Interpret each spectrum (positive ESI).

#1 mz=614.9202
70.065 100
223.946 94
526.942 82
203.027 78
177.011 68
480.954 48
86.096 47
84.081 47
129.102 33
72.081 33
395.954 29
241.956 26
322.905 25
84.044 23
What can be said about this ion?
Fragments with one fitting formula: 129.102 C6H13N2O+, 86.096 C5H12N+, 84.081 C5H10N+, 84.044 C4H6NO+, 72.081 C4H10N+, 70.065 C4H8N+. Possible markers: 86.096 (leucine or isoleucine immonium), 84.081 (lysine or pipecolate immonium), 84.044 (glutamate or glutamine fragment). tR 2.5 min.

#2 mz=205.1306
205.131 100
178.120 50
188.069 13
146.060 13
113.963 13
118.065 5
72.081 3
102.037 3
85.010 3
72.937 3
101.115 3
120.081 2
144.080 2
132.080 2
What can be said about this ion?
Tentative composition C10H18N2NaO+. tR 2.5 min.
Peaks: 205.131 C10H18N2NaO+ precursor | 178.120 C9H17NNaO+ loss of HCN | 120.081 C8H10N+ loss of C2H8NNaO | 118.065 C8H8N+ loss of C2H10NNaO | 72.081 C4H10N+

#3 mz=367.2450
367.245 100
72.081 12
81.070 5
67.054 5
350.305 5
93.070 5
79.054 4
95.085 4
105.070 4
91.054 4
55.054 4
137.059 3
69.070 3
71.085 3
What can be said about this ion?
Tentative composition C19H36NaO5+. Class: Fatty Acyls. This ion alone may not settle the call. tR 2.8 min.
Peaks: 367.245 C19H36NaO5+ precursor | 137.059 C8H9O2+ | 105.070 C8H9+ | 95.085 C7H11+ | 93.070 C7H9+ | 91.054 C7H7+ | 81.070 C6H9+ | 79.054 C6H7+ | 71.085 C5H11+ | 69.070 C5H9+ | 67.054 C5H7+ | 55.054 C4H7+

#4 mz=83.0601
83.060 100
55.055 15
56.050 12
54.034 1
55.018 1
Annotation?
Likely formula C4H6N2 ([M+H]+, ion C4H7N2+). tR 2.6 min.

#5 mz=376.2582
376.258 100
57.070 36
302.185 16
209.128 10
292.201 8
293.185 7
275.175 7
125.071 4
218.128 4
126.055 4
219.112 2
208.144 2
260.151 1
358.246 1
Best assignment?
Likely CC(C)(C)C(=O)Nc1cc(NC(=O)C(C)(C)C)cc(NC(=O)C(C)(C)C)c1 (C21H33N3O3, [M+H]+). tR 2.8 min.
Chance of each structure for C21H33N3O3 [M+H]+: 75% CC(C)(C)C(=O)Nc1cc(NC(=O)C(C)(C)C)cc(NC(=O)C(C)(C)C)c1 | 25% something else
Peaks: 376.258 C21H34N3O3+ precursor | 302.185 C17H24N3O2+ loss of C4H10O | 293.185 C16H25N2O3+ loss of C5H9N | 292.201 C16H26N3O2+ (*Nc1cc(NC(=O)C(C)(C)C)cc(NC(=O)C(C)(C)C)c1) | 275.175 C16H23N2O2+ (*c1cc(NC(=O)C(C)(C)C)cc(NC(=O)C(C)(C)C)c1) | 219.112 C12H15N2O2+ | 218.128 C12H16N3O+ | 209.128 C11H17N2O2+ | 208.144 C11H18N3O+ | 126.055 C6H8NO2+ | 125.071 C6H9N2O+ | 57.070 C4H9+ (*C(C)(C)C)

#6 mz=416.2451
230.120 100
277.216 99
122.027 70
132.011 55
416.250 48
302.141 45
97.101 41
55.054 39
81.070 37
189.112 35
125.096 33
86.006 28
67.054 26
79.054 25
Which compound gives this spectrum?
Likely formula C21H37NO5S ([M+H]+, ion C21H38NO5S+). tR 2.6 min.
Peaks: 416.250 C21H38NO5S+ precursor | 302.141 C14H24NO4S+ | 277.216 C18H29O2+ | 230.120 C11H20NO2S+ | 189.112 C9H17O4+ | 132.011 C4H6NO2S+ | 125.096 C8H13O+ | 122.027 C3H8NO2S+ | 97.101 C7H13+ | 86.006 C3H4NS+ | 81.070 C6H9+ | 79.054 C6H7+ | 67.054 C5H7+ | 55.054 C4H7+

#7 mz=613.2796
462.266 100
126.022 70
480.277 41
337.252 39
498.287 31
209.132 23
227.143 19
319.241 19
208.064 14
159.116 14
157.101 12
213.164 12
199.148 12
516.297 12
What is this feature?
Composition C26H49N2O10S2+; not identified further. tR 2.8 min.
Peaks: 516.297 C26H46NO7S+ loss of H3NO3S | 227.143 C16H19O+ | 213.164 C16H21+ | 208.064 C7H14NO4S+ | 199.148 C15H19+ | 159.116 C12H15+ | 157.101 C12H13+ | 126.022 C2H8NO3S+

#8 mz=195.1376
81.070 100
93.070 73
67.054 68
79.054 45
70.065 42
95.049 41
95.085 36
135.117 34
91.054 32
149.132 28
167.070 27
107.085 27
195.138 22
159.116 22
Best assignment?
Mass differences fit 2 H2O to 159.116, CH2O2 to 149.132, C2H4O2 to 135.117. Fragments with one fitting formula: 149.132 C11H17+, 135.117 C10H15+, 107.085 C8H11+, 95.085 C7H11+, 95.049 C6H7O+, 93.070 C7H9+, 91.054 C7H7+, 81.070 C6H9+, 79.054 C6H7+, 67.054 C5H7+. Possible markers: 91.054 (benzyl or tropylium). tR 2.9 min.

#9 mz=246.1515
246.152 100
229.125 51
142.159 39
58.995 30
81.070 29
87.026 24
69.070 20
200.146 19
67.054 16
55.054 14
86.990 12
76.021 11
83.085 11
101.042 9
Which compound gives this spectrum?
Likely 2-octyl-1,3-thiazolidine-4-carboxylic acid, CCCCCCCCC1NC(C(=O)O)CS1 (C12H23NO2S, [M+H]+). Class: Carboxylic acids and derivatives. tR 2.6 min.
Chance of each structure for C12H23NO2S [M+H]+: 70% 2-octyl-1,3-thiazolidine-4-carboxylic acid, CCCCCCCCC1NC(C(=O)O)CS1 | 30% something else
Peaks: 246.152 C12H24NO2S+ precursor | 229.125 C12H21O2S+ loss of NH3 | 200.146 C11H22NS+ loss of CH2O2 | 142.159 C9H20N+ | 101.042 C5H9S+ | 87.026 C4H7S+ | 86.990 C3H3OS+ | 83.085 C6H11+ | 81.070 C6H9+ | 76.021 C2H6NS+ | 69.070 C5H9+ | 67.054 C5H7+ | 58.995 C2H3S+ | 55.054 C4H7+

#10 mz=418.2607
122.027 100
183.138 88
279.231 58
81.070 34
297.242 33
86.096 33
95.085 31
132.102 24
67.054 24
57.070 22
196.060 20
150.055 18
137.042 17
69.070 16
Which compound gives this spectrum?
Likely formula C21H39NO5S ([M+H]+, ion C21H40NO5S+). tR 2.7 min.
Peaks: 297.242 C18H33O3+ | 279.231 C18H31O2+ | 196.060 C9H10NO4+ | 183.138 C11H19O2+ | 150.055 C8H8NO2+ | 137.042 C8H9S+ | 132.102 C6H14NO2+ | 122.027 C3H8NO2S+ | 95.085 C7H11+ | 86.096 C5H12N+ | 81.070 C6H9+ | 69.070 C5H9+ | 67.054 C5H7+ | 57.070 C4H9+

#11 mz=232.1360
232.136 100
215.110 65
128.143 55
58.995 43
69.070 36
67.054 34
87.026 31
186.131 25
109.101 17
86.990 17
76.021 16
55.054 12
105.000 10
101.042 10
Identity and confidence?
Likely 2-heptyl-1,3-thiazolidine-4-carboxylic acid, CCCCCCCC1NC(C(=O)O)CS1 (C11H21NO2S, [M+H]+). Class: Carboxylic acids and derivatives. tR 2.5 min.
Chance of each structure for C11H21NO2S [M+H]+: 70% 2-heptyl-1,3-thiazolidine-4-carboxylic acid, CCCCCCCC1NC(C(=O)O)CS1 | 3% 2-heptan-3-yl-1,3-thiazolidine-4-carboxylic acid, CCCCC(CC)C1NC(C(=O)O)CS1 | 27% something else
Peaks: 232.136 C11H22NO2S+ precursor | 215.110 C11H19O2S+ loss of NH3 | 186.131 C10H20NS+ loss of CH2O2 | 128.143 C8H18N+ | 109.101 C8H13+ | 105.000 C3H5O2S+ | 101.042 C5H9S+ | 87.026 C4H7S+ | 86.990 C3H3OS+ | 76.021 C2H6NS+ | 69.070 C5H9+ | 67.054 C5H7+ | 58.995 C2H3S+ | 55.054 C4H7+

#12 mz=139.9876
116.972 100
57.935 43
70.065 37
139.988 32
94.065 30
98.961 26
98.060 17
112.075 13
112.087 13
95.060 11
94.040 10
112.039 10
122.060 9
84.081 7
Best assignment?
Likely inorganic or metal-containing ion. A better scan would help confirm this. tR 2.7 min.

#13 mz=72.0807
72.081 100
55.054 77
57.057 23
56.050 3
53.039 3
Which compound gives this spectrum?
Composition C4H10N+; not identified further. tR 2.5 min.
Peaks: 72.081 C4H10N+ precursor | 56.050 C3H6N+ loss of CH4 | 55.054 C4H7+ loss of NH3

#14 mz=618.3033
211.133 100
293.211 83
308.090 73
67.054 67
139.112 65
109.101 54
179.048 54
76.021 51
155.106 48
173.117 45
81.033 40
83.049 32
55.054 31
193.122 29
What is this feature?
Formula candidates: C28H48N3O10S+ (score 0.57, explains 96%). Under C28H48N3O10S+: assigned ions: 293.211 C18H29O3+, 211.133 C12H19O3+, 193.122 C12H17O2+, 173.117 C9H17O3+, 155.106 C9H15O2+, 139.112 C9H15O+, 109.101 C8H13+, 83.049 C5H7O+, 81.033 C5H5O+, 76.021 C2H6NS+, 67.054 C5H7+, 55.054 C4H7+. tR 2.5 min.

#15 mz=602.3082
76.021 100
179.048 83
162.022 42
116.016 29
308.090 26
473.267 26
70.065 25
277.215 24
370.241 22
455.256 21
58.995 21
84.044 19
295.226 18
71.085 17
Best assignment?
Likely formula C28H47N3O9S ([M+H]+, ion C28H48N3O9S+). tR 2.6 min.
Peaks: 473.267 C23H41N2O6S+ | 455.256 C23H39N2O5S+ | 370.241 C20H36NO3S+ | 295.226 C18H31O3+ | 277.215 C18H29O2+ | 162.022 C5H8NO3S+ | 116.016 C4H6NOS+ | 84.044 C4H6NO+ | 76.021 C2H6NS+ | 71.085 C5H11+ | 70.065 C4H8N+ | 58.995 C2H3S+

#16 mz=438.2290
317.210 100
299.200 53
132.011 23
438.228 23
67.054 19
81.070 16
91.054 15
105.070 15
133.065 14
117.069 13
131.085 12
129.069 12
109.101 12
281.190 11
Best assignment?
Tentative composition C23H36NO5S+. tR 2.5 min.
Peaks: 438.228 C23H36NO5S+ precursor | 317.210 C20H29O3+ | 299.200 C20H27O2+ | 281.190 C20H25O+ | 133.065 C9H9O+ | 132.011 C4H6NO2S+ | 131.085 C10H11+ | 129.069 C10H9+ | 117.069 C9H9+ | 109.101 C8H13+ | 105.070 C8H9+ | 91.054 C7H7+ | 81.070 C6H9+ | 67.054 C5H7+

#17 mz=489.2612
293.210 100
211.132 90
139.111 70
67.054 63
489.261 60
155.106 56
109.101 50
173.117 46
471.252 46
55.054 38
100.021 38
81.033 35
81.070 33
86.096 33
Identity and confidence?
Tentative composition C23H41N2O7S+. This ion alone may not settle the call. tR 2.5 min.
Peaks: 489.261 C23H41N2O7S+ precursor | 471.252 C23H39N2O6S+ loss of H2O | 293.210 C18H29O3+ | 211.132 C12H19O3+ | 173.117 C9H17O3+ | 155.106 C9H15O2+ | 139.111 C9H15O+ | 109.101 C8H13+ | 100.021 C4H6NS+ | 86.096 C5H12N+ | 81.070 C6H9+ | 81.033 C5H5O+ | 67.054 C5H7+ | 55.054 C4H7+

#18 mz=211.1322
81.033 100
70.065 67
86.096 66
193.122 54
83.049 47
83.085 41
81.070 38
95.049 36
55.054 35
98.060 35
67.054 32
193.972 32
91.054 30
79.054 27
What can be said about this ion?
Mass differences fit H2O to 193.122. Fragments with one fitting formula: 95.049 C6H7O+, 91.054 C7H7+, 86.096 C5H12N+, 83.085 C6H11+, 83.049 C5H7O+, 81.070 C6H9+, 81.033 C5H5O+, 79.054 C6H7+, 67.054 C5H7+, 55.054 C4H7+. Possible markers: 91.054 (benzyl or tropylium), 86.096 (leucine or isoleucine immonium). tR 2.6 min.

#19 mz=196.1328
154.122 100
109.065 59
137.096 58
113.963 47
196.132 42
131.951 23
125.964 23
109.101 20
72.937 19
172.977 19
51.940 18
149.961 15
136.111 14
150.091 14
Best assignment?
Composition C11H18NO2+; not identified further. A better scan would help confirm this. tR 2.6 min.
Peaks: 196.132 C11H18NO2+ precursor | 154.122 C9H16NO+ loss of C2H2O | 150.091 C9H12NO+ loss of C2H6O | 137.096 C9H13O+ loss of C2H5NO | 136.111 C9H14N+ loss of C2H4O2 | 109.101 C8H13+ loss of C3H5NO2 | 109.065 C7H9O+ loss of C4H9NO

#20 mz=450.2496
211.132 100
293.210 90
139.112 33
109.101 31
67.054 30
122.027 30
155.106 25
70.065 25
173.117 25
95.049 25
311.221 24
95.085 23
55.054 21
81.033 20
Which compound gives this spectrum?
Tentative composition C21H40NO7S+. tR 2.5 min.
Chance of each structure for C21H39NO7S [M+H]+: 15% CCCCCC(O)C(CC(=O)C(O)CCCCCCCC(=O)O)SCC(N)C(=O)O (in silico) | 85% something else
Peaks: 311.221 C18H31O4+ | 293.210 C18H29O3+ | 211.132 C12H19O3+ | 173.117 C9H17O3+ | 155.106 C9H15O2+ | 139.112 C9H15O+ | 122.027 C3H8NO2S+ | 109.101 C8H13+ | 95.085 C7H11+ | 95.049 C6H7O+ | 81.033 C5H5O+ | 70.065 C4H8N+ | 67.054 C5H7+ | 55.054 C4H7+

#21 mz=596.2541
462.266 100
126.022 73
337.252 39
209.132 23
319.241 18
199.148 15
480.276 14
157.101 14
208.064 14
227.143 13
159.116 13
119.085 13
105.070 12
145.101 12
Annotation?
Tentative composition C26H46NO10S2+. tR 2.8 min.
Peaks: 337.252 C24H33O+ | 319.241 C24H31+ | 227.143 C16H19O+ | 209.132 C16H17+ | 208.064 C7H14NO4S+ | 199.148 C15H19+ | 159.116 C12H15+ | 157.101 C12H13+ | 145.101 C11H13+ | 126.022 C2H8NO3S+ | 119.085 C9H11+ | 105.070 C8H9+

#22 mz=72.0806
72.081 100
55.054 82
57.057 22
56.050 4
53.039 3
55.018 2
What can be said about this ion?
Composition C4H10N+; not identified further. tR 2.7 min.
Peaks: 72.081 C4H10N+ precursor | 56.050 C3H6N+ loss of CH4 | 55.054 C4H7+ loss of NH3

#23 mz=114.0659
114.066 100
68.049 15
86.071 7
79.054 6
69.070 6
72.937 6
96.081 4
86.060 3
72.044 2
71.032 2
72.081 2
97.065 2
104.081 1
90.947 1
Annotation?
Composition C4H8N3O+; not identified further. tR 2.5 min.

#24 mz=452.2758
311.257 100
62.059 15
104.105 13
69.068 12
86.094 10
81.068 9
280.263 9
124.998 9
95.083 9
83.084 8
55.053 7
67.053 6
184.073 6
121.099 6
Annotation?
Composition C21H43NO7P+; not identified further. Class: Glycerophospholipids. A better scan would help confirm this. tR 2.8 min.
Peaks: 311.257 C19H35O3+ | 280.263 C18H34NO+ | 184.073 C5H15NO4P+

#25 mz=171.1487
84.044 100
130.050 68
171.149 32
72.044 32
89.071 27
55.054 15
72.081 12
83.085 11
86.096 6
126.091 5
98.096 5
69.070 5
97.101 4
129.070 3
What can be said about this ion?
Tentative composition C9H19N2O+. tR 2.8 min.
Peaks: 171.149 C9H19N2O+ precursor | 126.091 C7H12NO+ loss of C2H7N | 98.096 C6H12N+ loss of C3H7NO | 97.101 C7H13+ loss of C2H6N2O | 89.071 C3H9N2O+ loss of C6H10 | 86.096 C5H12N+ loss of C4H7NO | 84.044 C4H6NO+ loss of C5H13N | 83.085 C6H11+ loss of C3H8N2O | 72.081 C4H10N+ loss of C5H9NO | 72.044 C3H6NO+ loss of C6H13N | 69.070 C5H9+ | 55.054 C4H7+

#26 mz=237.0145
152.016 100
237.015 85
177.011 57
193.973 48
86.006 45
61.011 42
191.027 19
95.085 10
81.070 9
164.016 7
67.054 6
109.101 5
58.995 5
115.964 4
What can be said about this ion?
Tentatively 2-(4,5-dihydro-1,3-thiazol-2-yl)-1,3-benzothiazol-6-ol, Oc1ccc2nc(C3=NCCS3)sc2c1 (C10H8N2OS2, [M+H]+). Class: Benzothiazoles. tR 2.8 min.
Chance of each structure for C10H8N2OS2 [M+H]+: 51% 2-(4,5-dihydro-1,3-thiazol-2-yl)-1,3-benzothiazol-6-ol, Oc1ccc2nc(C3=NCCS3)sc2c1 | 4% 2-(4,5-dihydro-1,3-thiazol-2-yl)-1,2-benzothiazol-3-one, O=c1c2ccccc2sn1C1=NCCS1 | 4% 2-(4,5-dihydro-1,3-thiazol-2-yl)-1,3-benzothiazol-4-ol, Oc1cccc2sc(C3=NCCS3)nc12 | 41% something else
Peaks: 237.015 C10H9N2OS2+ precursor | 191.027 C9H7N2OS+ loss of CH2S | 177.011 C8H5N2OS+ loss of C2H4S | 164.016 C8H6NOS+ loss of C2H3NS | 152.016 C7H6NOS+ loss of C3H3NS | 86.006 C3H4NS+ | 61.011 C2H5S+ | 58.995 C2H3S+

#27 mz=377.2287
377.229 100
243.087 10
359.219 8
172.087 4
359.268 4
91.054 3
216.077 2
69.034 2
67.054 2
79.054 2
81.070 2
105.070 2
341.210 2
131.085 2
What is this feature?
Mass differences fit H2O to 359.219. Formula candidates: C18H29N6O3+ (score 0.78, explains 79%). The first would be C18H28N6O3 as [M+H]+. Under C18H29N6O3+: fragments: 359.219 C18H27N6O2+, 216.077 C11H10N3O2+, 172.087 C10H10N3+, 131.085 C10H11+, 105.070 C8H9+, 91.054 C7H7+, 81.070 C6H9+, 79.054 C6H7+, 69.034 C4H5O+, 67.054 C5H7+. tR 2.6 min.

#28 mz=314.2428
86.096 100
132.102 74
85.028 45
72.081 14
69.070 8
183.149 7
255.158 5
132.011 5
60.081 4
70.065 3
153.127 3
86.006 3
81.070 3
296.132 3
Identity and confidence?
Fragments with one fitting formula: 132.102 C6H14NO2+, 86.096 C5H12N+, 85.028 C4H5O2+, 72.081 C4H10N+, 69.070 C5H9+. Possible markers: 86.096 (leucine or isoleucine immonium), 85.028 (the acylcarnitine marker). Formula candidates: C16H32N3O3+ (score 0.47, explains 82%). tR 2.5 min.

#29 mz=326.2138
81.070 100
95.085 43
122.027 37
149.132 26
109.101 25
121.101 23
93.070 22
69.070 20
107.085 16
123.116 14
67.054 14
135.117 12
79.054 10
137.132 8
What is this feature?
Likely S-farnesylcysteine, CC(C)=CCCC(C)=CCCC(C)=CCSCC(N)C(=O)O (C18H31NO2S, [M+H]+). tR 2.7 min.
Chance of each structure for C18H31NO2S [M+H]+: 70% S-farnesylcysteine, CC(C)=CCCC(C)=CCCC(C)=CCSCC(N)C(=O)O | 8% CC(C)=CCCC(C)=CCCC(C)=CCNC(CS)C(=O)O | 22% something else
Peaks: 149.132 C11H17+ | 137.132 C10H17+ (*CC=C(C)CCC=C(C)C) | 135.117 C10H15+ | 123.116 C9H15+ (*C=C(C)CCC=C(C)C) | 122.027 C3H8NO2S+ | 121.101 C9H13+ | 109.101 C8H13+ | 107.085 C8H11+ | 95.085 C7H11+ | 93.070 C7H9+ | 81.070 C6H9+ | 79.054 C6H7+ | 69.070 C5H9+ (*CC=C(C)C) | 67.054 C5H7+

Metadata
Sample origin: Mus musculus
MS platform: Q Exactive
Preparation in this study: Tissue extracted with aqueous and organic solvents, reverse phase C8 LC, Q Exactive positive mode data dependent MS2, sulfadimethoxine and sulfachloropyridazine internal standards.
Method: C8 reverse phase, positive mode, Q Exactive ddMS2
Treatment: Trypanosoma cruzi infection
Time: 12 days post infection
Health: Chagas disease
Material: small intestine tissue
Setting: ileum
Distance from anus: 10 cm
Project: Mice GIMap Small-Intestine Positive
